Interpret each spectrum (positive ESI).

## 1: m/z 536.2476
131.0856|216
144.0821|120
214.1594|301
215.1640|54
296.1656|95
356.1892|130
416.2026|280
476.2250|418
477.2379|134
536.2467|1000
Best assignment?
Losses from the precursor: C2H4O2 to 476.2250. RT = 4.7 min

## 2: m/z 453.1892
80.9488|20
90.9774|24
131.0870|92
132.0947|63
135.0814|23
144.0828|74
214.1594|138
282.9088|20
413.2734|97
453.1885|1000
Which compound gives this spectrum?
The ion is C24H30NaO7+. This ion alone may not settle the call. RT = 4.7 min

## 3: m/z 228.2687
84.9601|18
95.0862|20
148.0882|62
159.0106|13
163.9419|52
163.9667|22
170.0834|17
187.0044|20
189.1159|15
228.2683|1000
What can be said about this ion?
Best ion formula, uncertain: C15H34N+. This scan alone may not settle the call. RT = 4.8 min

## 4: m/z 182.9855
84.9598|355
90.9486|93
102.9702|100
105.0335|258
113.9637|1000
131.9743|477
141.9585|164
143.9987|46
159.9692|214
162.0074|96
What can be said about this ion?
Likely inorganic or metal-containing ion. (p = 0.80). RT = 4.8 min

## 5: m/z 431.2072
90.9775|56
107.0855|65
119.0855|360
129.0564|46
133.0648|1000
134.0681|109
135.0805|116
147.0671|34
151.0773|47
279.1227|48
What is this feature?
Best ion formula, uncertain: C24H31O7+. (p = 0.58). RT = 4.8 min

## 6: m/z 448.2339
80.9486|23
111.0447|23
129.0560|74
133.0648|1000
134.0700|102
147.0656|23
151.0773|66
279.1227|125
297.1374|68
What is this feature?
Likely formula C24H30O7 ([M+NH4]+, ion C24H34NO7+). Class: Benzene and substituted derivatives. (p = 0.90). RT = 4.8 min

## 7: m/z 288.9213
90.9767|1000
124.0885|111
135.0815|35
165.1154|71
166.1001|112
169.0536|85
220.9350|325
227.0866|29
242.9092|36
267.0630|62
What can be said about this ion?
Likely inorganic or metal-containing ion. (p = 0.80). RT = 4.8 min

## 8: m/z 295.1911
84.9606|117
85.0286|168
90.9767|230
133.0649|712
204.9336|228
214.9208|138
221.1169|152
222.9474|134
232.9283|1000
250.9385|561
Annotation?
Best ion formula, uncertain: C17H27O4+. This spectrum alone may not be enough to confirm it. Some main peaks are unassigned, so the spectrum may be mixed. RT = 4.8 min

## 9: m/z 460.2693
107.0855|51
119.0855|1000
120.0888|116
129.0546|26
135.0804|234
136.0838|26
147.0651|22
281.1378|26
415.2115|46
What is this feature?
Best ion formula, uncertain: C26H38NO6+. This scan alone may not settle the call. (p = 0.75). RT = 4.8 min

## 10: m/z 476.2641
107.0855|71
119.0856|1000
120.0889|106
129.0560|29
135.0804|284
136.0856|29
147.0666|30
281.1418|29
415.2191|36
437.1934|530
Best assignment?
Unassigned. RT = 4.8 min

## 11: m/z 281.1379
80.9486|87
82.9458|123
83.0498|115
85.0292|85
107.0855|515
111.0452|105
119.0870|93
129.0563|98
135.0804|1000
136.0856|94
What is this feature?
The ion is C15H21O5+. This scan alone may not settle the call. (p = 0.97). RT = 4.8 min.
Possible structures for C15H22O6 [M+H-H2O]+ (probability): 0.09 Cc1ccc(C2OC(CO)C(O)C(C(O)CO)O2)cc1C; 0.05 Cc1ccc(C2OCC(O)C(C(O)C(O)CO)O2)cc1C; 0.86 none of these

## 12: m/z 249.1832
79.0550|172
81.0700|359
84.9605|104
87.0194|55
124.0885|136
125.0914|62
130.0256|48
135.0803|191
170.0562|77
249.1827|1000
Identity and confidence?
Likely formula C14H26O2 ([M+Na]+, ion C14H26NaO2+). This ion alone may not settle the call. (p = 0.89). RT = 4.8 min

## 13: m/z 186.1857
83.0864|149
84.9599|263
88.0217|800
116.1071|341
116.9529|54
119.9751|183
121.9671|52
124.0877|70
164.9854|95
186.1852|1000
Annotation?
Likely formula C11H23NO ([M+H]+, ion C11H24NO+). RT = 4.9 min

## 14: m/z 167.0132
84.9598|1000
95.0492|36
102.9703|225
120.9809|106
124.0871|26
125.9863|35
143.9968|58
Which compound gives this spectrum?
Likely inorganic or metal-containing ion. (p = 0.80). RT = 4.9 min

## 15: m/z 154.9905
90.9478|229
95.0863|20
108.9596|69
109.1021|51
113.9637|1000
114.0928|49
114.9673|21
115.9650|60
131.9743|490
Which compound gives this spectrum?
Likely inorganic or metal-containing ion. (p = 0.80). RT = 4.9 min

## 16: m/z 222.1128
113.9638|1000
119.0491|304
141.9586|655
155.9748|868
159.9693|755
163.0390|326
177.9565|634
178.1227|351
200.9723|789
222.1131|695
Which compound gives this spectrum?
Best ion formula, uncertain: C12H16NO3+. This spectrum alone may not be enough to confirm it. Some main peaks are unassigned, so the spectrum may be mixed. RT = 4.9 min

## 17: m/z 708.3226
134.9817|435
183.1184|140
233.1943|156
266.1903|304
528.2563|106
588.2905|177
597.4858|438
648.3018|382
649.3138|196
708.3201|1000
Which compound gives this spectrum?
Losses from the precursor: C2H4O2 to 648.3018, C6H12O6 to 528.2563. RT = 4.9 min

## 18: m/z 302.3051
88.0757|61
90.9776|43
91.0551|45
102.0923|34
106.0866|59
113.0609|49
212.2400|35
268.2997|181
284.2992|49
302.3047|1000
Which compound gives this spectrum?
The ion is C18H40NO2+. This scan alone may not settle the call. RT = 5.0 min

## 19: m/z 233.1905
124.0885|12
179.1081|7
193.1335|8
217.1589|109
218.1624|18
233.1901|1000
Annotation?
Likely formula C16H24O ([M+H]+, ion C16H25O+). (p = 0.81). RT = 5.0 min.
Possible structures for C16H24O [M+H]+ (probability): 0.11 1-(3,5-ditert-butylphenyl)ethanone, CC(=O)c1cc(C(C)(C)C)cc(C(C)(C)C)c1; 0.04 p-Octylacetophenone, CCCCCCCCc1ccc(C(C)=O)cc1; 0.85 none of these

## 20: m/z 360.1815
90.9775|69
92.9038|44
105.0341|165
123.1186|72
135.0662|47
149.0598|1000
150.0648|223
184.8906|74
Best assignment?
Best ion formula, uncertain: C20H26NO5+. This scan alone may not settle the call. (p = 0.80). RT = 5.0 min

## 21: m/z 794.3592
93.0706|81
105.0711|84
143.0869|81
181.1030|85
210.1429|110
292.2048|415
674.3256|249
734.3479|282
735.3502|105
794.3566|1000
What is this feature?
Unknown. RT = 5.0 min

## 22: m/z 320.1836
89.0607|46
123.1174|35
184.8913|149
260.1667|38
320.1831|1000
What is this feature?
Best ion formula, uncertain: C16H27NNaO4+. This scan alone may not settle the call. RT = 5.0 min

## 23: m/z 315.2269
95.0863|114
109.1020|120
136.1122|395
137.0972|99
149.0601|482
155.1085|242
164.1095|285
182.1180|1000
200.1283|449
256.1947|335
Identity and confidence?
Best ion formula, uncertain: C16H31N2O4+. This scan alone may not settle the call. (p = 0.87). RT = 5.0 min

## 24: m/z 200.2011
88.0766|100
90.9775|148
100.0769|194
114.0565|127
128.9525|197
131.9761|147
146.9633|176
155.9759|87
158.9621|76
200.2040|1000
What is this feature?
No annotation. RT = 5.1 min

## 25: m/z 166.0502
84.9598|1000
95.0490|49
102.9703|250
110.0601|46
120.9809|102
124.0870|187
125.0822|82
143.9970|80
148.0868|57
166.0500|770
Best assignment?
The ion is C8H8NO3+. This scan alone may not settle the call. Some main peaks are unassigned, so the spectrum may be mixed. RT = 5.1 min

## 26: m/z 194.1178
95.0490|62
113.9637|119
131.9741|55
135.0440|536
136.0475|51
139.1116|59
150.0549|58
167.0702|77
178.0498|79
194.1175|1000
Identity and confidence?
Likely formula C11H15NO2 ([M+H]+, ion C11H16NO2+). (p = 0.72). RT = 5.1 min

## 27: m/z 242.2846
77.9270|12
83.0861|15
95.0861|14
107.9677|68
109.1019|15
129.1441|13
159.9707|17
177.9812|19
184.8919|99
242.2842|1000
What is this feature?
Best ion formula, uncertain: C16H36N+. This scan alone may not settle the call. RT = 5.1 min

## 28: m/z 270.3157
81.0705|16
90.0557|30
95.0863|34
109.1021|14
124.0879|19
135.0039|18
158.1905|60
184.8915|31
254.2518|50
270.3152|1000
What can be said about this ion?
The ion is C18H40N+. This scan alone may not settle the call. RT = 5.1 min

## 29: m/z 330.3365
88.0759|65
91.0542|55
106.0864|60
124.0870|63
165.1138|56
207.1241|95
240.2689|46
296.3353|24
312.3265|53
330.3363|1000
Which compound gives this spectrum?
The ion is C20H44NO2+. This scan alone may not settle the call. RT = 5.2 min

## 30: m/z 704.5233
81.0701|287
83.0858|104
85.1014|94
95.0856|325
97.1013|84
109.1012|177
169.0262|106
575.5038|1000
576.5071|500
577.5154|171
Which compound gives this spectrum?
Likely formula C38H71O8P ([M+NH4]+, ion C38H75NO8P+). Class: Glycerophospholipids. (p = 0.96). RT = 5.2 min.
Possible structures for C38H71O8P [M+NH4]+ (probability): 0.30 CCCCCC=CCC=CCCCCCCCC(=O)OC(COC(=O)CCCCCCCCCCCCCCC)COP(=O)(O)OC; 0.04 CCCCCC=CCC=CCCCCCCCC(=O)OCC(COP(=O)(O)OC)OC(=O)CCCCCCCCCCCCCCC (in silico); 0.66 none of these

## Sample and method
Sample origin: Zea mays
Instrument: Q-Exactive
Preparation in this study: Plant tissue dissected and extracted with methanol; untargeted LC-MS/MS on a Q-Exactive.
Material: corn plant tissue
Treatment: untreated control
Extract: methanol
Project: Corn-Bacillus Interaction V
Keywords: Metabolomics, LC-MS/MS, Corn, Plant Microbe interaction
